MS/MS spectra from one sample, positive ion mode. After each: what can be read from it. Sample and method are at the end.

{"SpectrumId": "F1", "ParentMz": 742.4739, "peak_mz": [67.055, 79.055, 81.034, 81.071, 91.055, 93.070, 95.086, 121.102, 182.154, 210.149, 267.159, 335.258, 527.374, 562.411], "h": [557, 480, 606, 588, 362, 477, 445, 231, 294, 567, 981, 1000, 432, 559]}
Tentative composition C39H68NO12+. Confidence 0.76. Collision energy 27.5.
Peaks:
  67.055 = C5H7+
  79.055 = C6H7+
  81.034 = C5H5O+
  81.071 = C6H9+
  91.055 = C7H7+
  93.070 = C7H9+
  95.086 = C7H11+
  121.102 = C9H13+
  182.154 = C11H20NO+
  210.149 = C12H20NO2+
  267.159 = C15H23O4+
  335.258 = C21H35O3+
  562.411 = C33H56NO6+

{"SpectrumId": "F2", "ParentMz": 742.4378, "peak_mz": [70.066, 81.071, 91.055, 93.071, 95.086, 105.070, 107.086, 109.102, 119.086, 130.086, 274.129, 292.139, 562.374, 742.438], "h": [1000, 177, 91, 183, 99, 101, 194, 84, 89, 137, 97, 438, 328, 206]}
Tentative composition C38H64NO13+. Confidence 0.59. Collision energy 27.5.
Peaks:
  70.066 = C4H8N+
  81.071 = C6H9+
  91.055 = C7H7+
  93.071 = C7H9+
  95.086 = C7H11+
  105.070 = C8H9+
  107.086 = C8H11+
  109.102 = C8H13+
  119.086 = C9H11+
  130.086 = C6H12NO2+
  274.129 = C12H20NO6+
  292.139 = C12H22NO7+
  562.374 = C32H52NO7+
  742.438 = precursor

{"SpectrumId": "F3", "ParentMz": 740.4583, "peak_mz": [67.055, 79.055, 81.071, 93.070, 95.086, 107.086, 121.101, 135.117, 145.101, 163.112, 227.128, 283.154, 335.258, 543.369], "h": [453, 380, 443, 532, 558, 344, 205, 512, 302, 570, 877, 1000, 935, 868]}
Tentative composition C39H66NO12+. Confidence 0.64. Collision energy 27.5.
Peaks:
  67.055 = C5H7+
  79.055 = C6H7+
  81.071 = C6H9+
  93.070 = C7H9+
  95.086 = C7H11+
  107.086 = C8H11+
  121.101 = C9H13+
  135.117 = C10H15+
  145.101 = C11H13+
  163.112 = C11H15O+
  227.128 = C12H19O4+
  283.154 = C15H23O5+
  335.258 = C21H35O3+
  543.369 = C33H51O6+

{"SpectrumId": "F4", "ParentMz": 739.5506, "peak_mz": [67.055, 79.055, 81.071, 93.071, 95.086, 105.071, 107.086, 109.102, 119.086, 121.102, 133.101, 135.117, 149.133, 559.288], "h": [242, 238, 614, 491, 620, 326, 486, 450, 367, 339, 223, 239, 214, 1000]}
By mass alone: 149.133 C11H17+, 135.117 C10H15+, 133.101 C10H13+, 121.102 C9H13+, 119.086 C9H11+, 109.102 C8H13+, 107.086 C8H11+, 105.071 C8H9+, 95.086 C7H11+, 93.071 C7H9+, 81.071 C6H9+, 79.055 C6H7+. Formula: undetermined. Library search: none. Collision energy 27.5.

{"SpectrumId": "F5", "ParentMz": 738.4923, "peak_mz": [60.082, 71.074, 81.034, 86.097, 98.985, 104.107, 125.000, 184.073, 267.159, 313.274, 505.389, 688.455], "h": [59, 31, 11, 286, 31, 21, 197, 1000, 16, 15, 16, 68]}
Tentative formulas, best first: C37H73NO11P+ (score 0.60, explains 84%). Assuming C37H73NO11P+: fragments: 688.455 C36H67NO9P+, 184.073 C5H15NO4P+, 125.000 C2H6O4P+, 86.097 C5H12N+, 60.082 C3H10N+. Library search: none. Collision energy 27.5.

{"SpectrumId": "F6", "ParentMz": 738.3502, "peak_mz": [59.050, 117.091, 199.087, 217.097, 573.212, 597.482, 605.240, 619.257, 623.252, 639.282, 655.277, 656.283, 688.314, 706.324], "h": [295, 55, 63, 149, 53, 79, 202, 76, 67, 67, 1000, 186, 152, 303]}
Tentative composition C41H48N5O8+. Confidence 0.59. Collision energy 27.5.
Peaks:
  59.050 = C3H7O+
  117.091 = C6H13O2+
  199.087 = C12H11N2O+
  217.097 = C12H13N2O2+
  605.240 = C35H33N4O6+
  619.257 = C36H35N4O6+
  623.252 = C35H35N4O7+
  639.282 = C36H39N4O7+ loss of C5H9NO
  655.277 = C36H39N4O8+ loss of C5H9N
  688.314 = C40H42N5O6+ loss of CH6O2
  706.324 = C40H44N5O7+ loss of CH4O

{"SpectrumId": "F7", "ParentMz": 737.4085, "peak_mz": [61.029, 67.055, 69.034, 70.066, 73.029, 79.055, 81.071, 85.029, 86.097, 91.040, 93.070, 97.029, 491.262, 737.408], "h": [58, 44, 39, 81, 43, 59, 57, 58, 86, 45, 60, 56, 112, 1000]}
By mass alone: 97.029 C5H5O2+, 93.070 C7H9+, 91.040 C3H7O3+, 86.097 C5H12N+, 85.029 C4H5O2+, 81.071 C6H9+, 79.055 C6H7+. Often a marker: 86.097 (leucine or isoleucine immonium); isomers are possible. Formula: undetermined. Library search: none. Collision energy 27.5.

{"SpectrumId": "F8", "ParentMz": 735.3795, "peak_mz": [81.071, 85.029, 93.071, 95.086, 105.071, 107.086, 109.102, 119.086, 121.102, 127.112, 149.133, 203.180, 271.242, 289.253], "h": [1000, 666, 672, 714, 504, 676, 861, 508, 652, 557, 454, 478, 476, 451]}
By mass alone: 149.133 C11H17+, 127.112 C8H15O+, 121.102 C9H13+, 119.086 C9H11+, 109.102 C8H13+, 107.086 C8H11+, 105.071 C8H9+, 95.086 C7H11+, 93.071 C7H9+, 85.029 C4H5O2+, 81.071 C6H9+. Formula: undetermined. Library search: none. Collision energy 27.5.

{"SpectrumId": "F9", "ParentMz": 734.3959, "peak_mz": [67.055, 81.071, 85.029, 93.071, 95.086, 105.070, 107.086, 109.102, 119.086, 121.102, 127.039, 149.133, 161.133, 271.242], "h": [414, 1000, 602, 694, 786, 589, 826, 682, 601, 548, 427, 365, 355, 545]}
Tentatively Lyciumoside IX, C=CC(C)(CCC=C(C)CCC=C(C)CCC=C(C)COC1OC(CO)C(O)C(O)C1O)OC1OC(COC(=O)CC(=O)O)C(O)C(O)C1O or a related isomer (C35H56O15, [M+NH4]+). Confidence 0.51. Collision energy 27.5.
Peaks:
  67.055 = C5H7+
  81.071 = C6H9+
  85.029 = C4H5O2+
  93.071 = C7H9+
  95.086 = C7H11+
  105.070 = C8H9+
  107.086 = C8H11+
  109.102 = C8H13+
  119.086 = C9H11+
  121.102 = C9H13+
  127.039 = C6H7O3+
  149.133 = C11H17+
  161.133 = C12H17+
  271.242 = C20H31+
Possible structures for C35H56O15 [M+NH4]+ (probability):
  Lyciumoside IX, C=CC(C)(CCC=C(C)CCC=C(C)CCC=C(C)COC1OC(CO)C(O)C(O)C1O)OC1OC(COC(=O)CC(=O)O)C(O)C(O)C1O (0.11)
  none of these (0.89)

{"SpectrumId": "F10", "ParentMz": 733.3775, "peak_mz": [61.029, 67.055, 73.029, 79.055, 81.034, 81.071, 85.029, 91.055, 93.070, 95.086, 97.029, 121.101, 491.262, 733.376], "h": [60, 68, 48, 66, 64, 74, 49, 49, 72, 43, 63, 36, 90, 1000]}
By mass alone: 121.101 C9H13+, 97.029 C5H5O2+, 95.086 C7H11+, 93.070 C7H9+, 91.055 C7H7+, 85.029 C4H5O2+, 81.071 C6H9+, 81.034 C5H5O+, 79.055 C6H7+, 73.029 C3H5O2+. Often a marker: 91.055 (benzyl or tropylium); isomers are possible. Formula: undetermined. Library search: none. Collision energy 27.5.

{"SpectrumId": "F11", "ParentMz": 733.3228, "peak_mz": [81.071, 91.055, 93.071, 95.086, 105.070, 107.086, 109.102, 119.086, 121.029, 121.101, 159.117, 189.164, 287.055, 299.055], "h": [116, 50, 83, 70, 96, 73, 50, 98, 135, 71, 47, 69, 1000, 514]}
Tentative formulas, best first: C41H49O12+ (score 0.64, explains 100%). If right, neutral C41H48O12, [M+H]+. Assuming C41H49O12+: fragment formulas: 299.055 C16H11O6+, 287.055 C15H11O6+, 189.164 C14H21+, 159.117 C12H15+, 121.101 C9H13+, 121.029 C7H5O2+, 119.086 C9H11+, 109.102 C8H13+, 107.086 C8H11+, 105.070 C8H9+, 95.086 C7H11+, 93.071 C7H9+, 91.055 C7H7+, 81.071 C6H9+. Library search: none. Collision energy 27.5.

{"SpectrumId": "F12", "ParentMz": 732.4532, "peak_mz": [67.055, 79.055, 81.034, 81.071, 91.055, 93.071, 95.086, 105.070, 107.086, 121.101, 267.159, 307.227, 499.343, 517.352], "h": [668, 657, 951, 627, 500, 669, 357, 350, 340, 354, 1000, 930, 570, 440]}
Tentative composition C37H66NO13+. Confidence 0.59. Collision energy 27.5.
Peaks:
  67.055 = C5H7+
  79.055 = C6H7+
  81.034 = C5H5O+
  81.071 = C6H9+
  91.055 = C7H7+
  93.071 = C7H9+
  95.086 = C7H11+
  105.070 = C8H9+
  107.086 = C8H11+
  121.101 = C9H13+
  267.159 = C15H23O4+
  307.227 = C19H31O3+

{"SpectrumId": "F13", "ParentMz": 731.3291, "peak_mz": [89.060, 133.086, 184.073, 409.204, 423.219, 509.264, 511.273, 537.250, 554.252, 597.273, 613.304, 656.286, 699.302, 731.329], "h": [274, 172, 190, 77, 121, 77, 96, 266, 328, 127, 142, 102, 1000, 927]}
By mass alone: 133.086 C6H13O3+, 89.060 C4H9O2+. Often a marker: 133.086 (polyethylene glycol unit), 89.060 (polyethylene glycol unit); isomers are possible. Formula: undetermined. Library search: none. Collision energy 27.5.

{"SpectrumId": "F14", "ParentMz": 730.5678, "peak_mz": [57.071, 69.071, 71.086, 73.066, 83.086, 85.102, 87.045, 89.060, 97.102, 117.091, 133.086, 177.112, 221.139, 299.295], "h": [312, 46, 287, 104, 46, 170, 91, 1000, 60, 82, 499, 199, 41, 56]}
Tentative composition C37H80NO12+. Confidence 0.58. Collision energy 27.5.
Peaks:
  57.071 = C4H9+
  69.071 = C5H9+
  71.086 = C5H11+
  73.066 = C4H9O+
  83.086 = C6H11+
  85.102 = C6H13+
  87.045 = C4H7O2+
  89.060 = C4H9O2+
  97.102 = C7H13+
  117.091 = C6H13O2+
  133.086 = C6H13O3+
  177.112 = C8H17O4+
  221.139 = C10H21O5+
  299.295 = C19H39O2+
Possible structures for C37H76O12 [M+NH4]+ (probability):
  CCCCCCCCCCCCCCCOCCOCCOCCOCCOCCOCCOCCOCCOCCOCCOCCO (0.50)
  none of these (0.50)

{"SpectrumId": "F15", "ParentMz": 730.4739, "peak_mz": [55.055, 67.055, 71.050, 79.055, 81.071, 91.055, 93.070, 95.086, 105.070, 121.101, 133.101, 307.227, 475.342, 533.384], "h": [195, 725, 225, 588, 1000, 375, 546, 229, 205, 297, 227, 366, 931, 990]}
C38H68NO12+; most likely C38H64O12 as [M+NH4]+. No structure assigned. Confidence 0.72. Collision energy 27.5.
Peaks:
  55.055 = C4H7+
  67.055 = C5H7+
  71.050 = C4H7O+
  79.055 = C6H7+
  81.071 = C6H9+
  91.055 = C7H7+
  93.070 = C7H9+
  95.086 = C7H11+
  105.070 = C8H9+
  121.101 = C9H13+
  133.101 = C10H13+
  307.227 = C19H31O3+
  475.342 = C29H47O5+
  533.384 = C32H53O6+

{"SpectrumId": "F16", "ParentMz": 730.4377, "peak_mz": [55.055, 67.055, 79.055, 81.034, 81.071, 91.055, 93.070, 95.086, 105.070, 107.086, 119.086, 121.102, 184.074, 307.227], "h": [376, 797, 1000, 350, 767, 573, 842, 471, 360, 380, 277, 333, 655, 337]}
By mass alone: 121.102 C9H13+, 119.086 C9H11+, 107.086 C8H11+, 105.070 C8H9+, 95.086 C7H11+, 93.070 C7H9+, 91.055 C7H7+, 81.071 C6H9+, 81.034 C5H5O+, 79.055 C6H7+. Often a marker: 91.055 (benzyl or tropylium); isomers are possible. Formula: undetermined. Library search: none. Collision energy 27.5.

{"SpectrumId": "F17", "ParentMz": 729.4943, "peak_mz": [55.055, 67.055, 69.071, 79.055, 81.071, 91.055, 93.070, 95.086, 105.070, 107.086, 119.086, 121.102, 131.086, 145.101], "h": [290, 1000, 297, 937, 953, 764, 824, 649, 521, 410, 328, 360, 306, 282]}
By mass alone: 145.101 C11H13+, 131.086 C10H11+, 121.102 C9H13+, 119.086 C9H11+, 107.086 C8H11+, 105.070 C8H9+, 95.086 C7H11+, 93.070 C7H9+, 91.055 C7H7+, 81.071 C6H9+, 79.055 C6H7+. Often a marker: 91.055 (benzyl or tropylium); isomers are possible. Formula: undetermined. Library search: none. Collision energy 27.5.

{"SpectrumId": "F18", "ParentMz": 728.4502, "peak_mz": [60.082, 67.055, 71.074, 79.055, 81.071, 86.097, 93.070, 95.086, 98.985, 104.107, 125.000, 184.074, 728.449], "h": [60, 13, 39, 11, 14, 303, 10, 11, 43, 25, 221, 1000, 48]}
A weak lead: PS 32:4, C38H66NO10P, [M+H]+. Confidence 0.67. Collision energy 27.5.
Peaks:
  60.082 = C3H10N+
  86.097 = C5H12N+
  98.985 = H4O4P+
  125.000 = C2H6O4P+
  184.074 = C5H15NO4P+
  728.449 = precursor

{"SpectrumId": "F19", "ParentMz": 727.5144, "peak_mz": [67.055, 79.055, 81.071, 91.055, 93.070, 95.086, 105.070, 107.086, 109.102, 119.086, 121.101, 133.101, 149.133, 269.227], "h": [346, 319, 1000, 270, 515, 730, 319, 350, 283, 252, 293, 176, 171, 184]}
Tentative formulas, best first: C44H71O8+ (score 0.71, explains 91%). If right, neutral C44H70O8, [M+H]+. Assuming C44H71O8+: peaks explained: 269.227 C20H29+, 149.133 C11H17+, 133.101 C10H13+, 121.101 C9H13+, 119.086 C9H11+, 109.102 C8H13+, 107.086 C8H11+, 105.070 C8H9+, 95.086 C7H11+, 93.070 C7H9+, 91.055 C7H7+, 81.071 C6H9+, 79.055 C6H7+, 67.055 C5H7+. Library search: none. Collision energy 27.5.

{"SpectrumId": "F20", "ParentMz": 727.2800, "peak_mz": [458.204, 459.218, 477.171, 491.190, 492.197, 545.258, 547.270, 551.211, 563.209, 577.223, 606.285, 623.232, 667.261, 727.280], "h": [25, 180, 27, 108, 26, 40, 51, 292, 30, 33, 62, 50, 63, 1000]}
Precursor loses C2H4O2 to 667.261. Tentative formulas, best first: C39H43N4O8S+ (score 0.09, explains 100%). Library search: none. Collision energy 27.5.

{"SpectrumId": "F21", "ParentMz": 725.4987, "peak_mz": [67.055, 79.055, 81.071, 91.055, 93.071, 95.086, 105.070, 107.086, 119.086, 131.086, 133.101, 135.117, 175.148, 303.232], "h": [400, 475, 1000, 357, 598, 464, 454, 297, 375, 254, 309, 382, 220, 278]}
Tentative composition C44H69O8+. Confidence 0.82. Collision energy 27.5.
Peaks:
  67.055 = C5H7+
  79.055 = C6H7+
  81.071 = C6H9+
  91.055 = C7H7+
  93.071 = C7H9+
  95.086 = C7H11+
  105.070 = C8H9+
  107.086 = C8H11+
  119.086 = C9H11+
  131.086 = C10H11+
  133.101 = C10H13+
  135.117 = C10H15+
  175.148 = C13H19+
  303.232 = C20H31O2+
Possible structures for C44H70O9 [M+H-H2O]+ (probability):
  Mycolactone, CC(=CC=CC(C)=CC(O)C(O)CC(C)O)C=C(C)C=CC(=O)OC1CCCC(=O)OC(C(C)CC(C)=CC(C)C(O)CC(C)O)CC=C(C)CC1C (0.14)
  none of these (0.86)

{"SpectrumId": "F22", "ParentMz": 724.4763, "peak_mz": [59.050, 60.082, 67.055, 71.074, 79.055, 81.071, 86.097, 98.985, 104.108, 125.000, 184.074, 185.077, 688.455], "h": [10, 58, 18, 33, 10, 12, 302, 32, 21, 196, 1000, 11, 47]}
Tentative formulas, best first: C36H71NO11P+ (score 0.64, explains 78%); C41H67NNaO8+ (score 0.21, explains 75%). Assuming C36H71NO11P+: peaks explained: 688.455 C36H67NO9P+, 184.074 C5H15NO4P+, 125.000 C2H6O4P+, 86.097 C5H12N+, 60.082 C3H10N+. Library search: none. Collision energy 27.5.

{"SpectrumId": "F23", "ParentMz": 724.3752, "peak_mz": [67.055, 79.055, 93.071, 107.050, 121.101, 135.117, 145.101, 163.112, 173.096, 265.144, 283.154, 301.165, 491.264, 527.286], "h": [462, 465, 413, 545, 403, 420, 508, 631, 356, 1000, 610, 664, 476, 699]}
By mass alone: 163.112 C11H15O+, 145.101 C11H13+, 135.117 C10H15+, 121.101 C9H13+, 107.050 C7H7O+, 93.071 C7H9+, 79.055 C6H7+. Formula: undetermined. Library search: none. Collision energy 27.5.

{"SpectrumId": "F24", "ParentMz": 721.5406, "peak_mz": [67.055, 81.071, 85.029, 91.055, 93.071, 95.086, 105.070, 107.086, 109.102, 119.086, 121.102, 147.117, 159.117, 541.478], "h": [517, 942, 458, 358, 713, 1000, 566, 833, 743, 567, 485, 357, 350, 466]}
Precursor loses C6H12O6 to 541.478. By mass alone: 159.117 C12H15+, 147.117 C11H15+, 121.102 C9H13+, 119.086 C9H11+, 109.102 C8H13+, 107.086 C8H11+, 105.070 C8H9+, 95.086 C7H11+, 93.071 C7H9+, 91.055 C7H7+, 85.029 C4H5O2+, 81.071 C6H9+. Often a marker: 91.055 (benzyl or tropylium); isomers are possible. Formula: undetermined. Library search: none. Collision energy 27.5.

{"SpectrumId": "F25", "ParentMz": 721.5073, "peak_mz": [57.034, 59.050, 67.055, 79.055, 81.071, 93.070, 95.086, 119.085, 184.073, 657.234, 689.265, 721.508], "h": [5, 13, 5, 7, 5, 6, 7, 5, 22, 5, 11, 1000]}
By mass alone: 119.085 C9H11+, 95.086 C7H11+, 93.070 C7H9+, 81.071 C6H9+, 79.055 C6H7+. Formula: undetermined. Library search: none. Collision energy 27.5.

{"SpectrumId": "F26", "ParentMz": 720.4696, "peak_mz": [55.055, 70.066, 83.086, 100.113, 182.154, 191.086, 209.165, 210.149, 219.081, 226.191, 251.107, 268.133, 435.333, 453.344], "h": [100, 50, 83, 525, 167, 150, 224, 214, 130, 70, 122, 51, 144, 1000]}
By mass alone: 100.113 C6H14N+, 83.086 C6H11+. Formula: undetermined. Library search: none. Collision energy 27.5.

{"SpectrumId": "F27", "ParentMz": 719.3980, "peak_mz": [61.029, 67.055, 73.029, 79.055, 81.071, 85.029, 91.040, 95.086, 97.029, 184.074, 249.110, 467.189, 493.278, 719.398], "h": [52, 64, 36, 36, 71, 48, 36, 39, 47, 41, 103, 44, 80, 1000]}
By mass alone: 97.029 C5H5O2+, 95.086 C7H11+, 91.040 C3H7O3+, 85.029 C4H5O2+, 81.071 C6H9+. Tentative formulas, best first: C37H60NaO12+ (score 0.11, explains 68%). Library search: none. Collision energy 27.5.

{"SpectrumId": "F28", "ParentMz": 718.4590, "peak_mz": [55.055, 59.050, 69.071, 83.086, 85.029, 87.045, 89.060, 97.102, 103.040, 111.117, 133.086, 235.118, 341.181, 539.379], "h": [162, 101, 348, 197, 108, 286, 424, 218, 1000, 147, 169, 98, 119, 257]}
Tentative composition C33H68NO15+. This spectrum alone may not be enough to confirm it. Confidence 0.54. Collision energy 27.5.
Peaks:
  55.055 = C4H7+
  59.050 = C3H7O+
  69.071 = C5H9+
  83.086 = C6H11+
  85.029 = C4H5O2+
  87.045 = C4H7O2+
  89.060 = C4H9O2+
  97.102 = C7H13+
  103.040 = C4H7O3+
  111.117 = C8H15+
  133.086 = C6H13O3+
  235.118 = C10H19O6+
  341.181 = C14H29O9+
  539.379 = C27H55O10+

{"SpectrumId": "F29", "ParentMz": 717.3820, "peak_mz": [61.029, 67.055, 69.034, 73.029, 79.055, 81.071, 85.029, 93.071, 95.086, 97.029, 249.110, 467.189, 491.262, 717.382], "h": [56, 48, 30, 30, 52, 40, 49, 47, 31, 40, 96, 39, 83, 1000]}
Tentative composition C37H58NaO12+. Confidence 0.58. Collision energy 27.5.
Peaks:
  61.029 = C2H5O2+
  67.055 = C5H7+
  69.034 = C4H5O+
  73.029 = C3H5O2+
  79.055 = C6H7+
  81.071 = C6H9+
  85.029 = C4H5O2+
  93.071 = C7H9+
  95.086 = C7H11+
  97.029 = C5H5O2+
  249.110 = C12H18NaO4+
  467.189 = C21H32NaO10+
  491.262 = C25H40NaO8+
  717.382 = precursor

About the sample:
Study organism: Lycium chinense
Acquired on: Q Exactive
Project: Reference metabolome of Lycium chinense, several tissues, redundant spectra removed
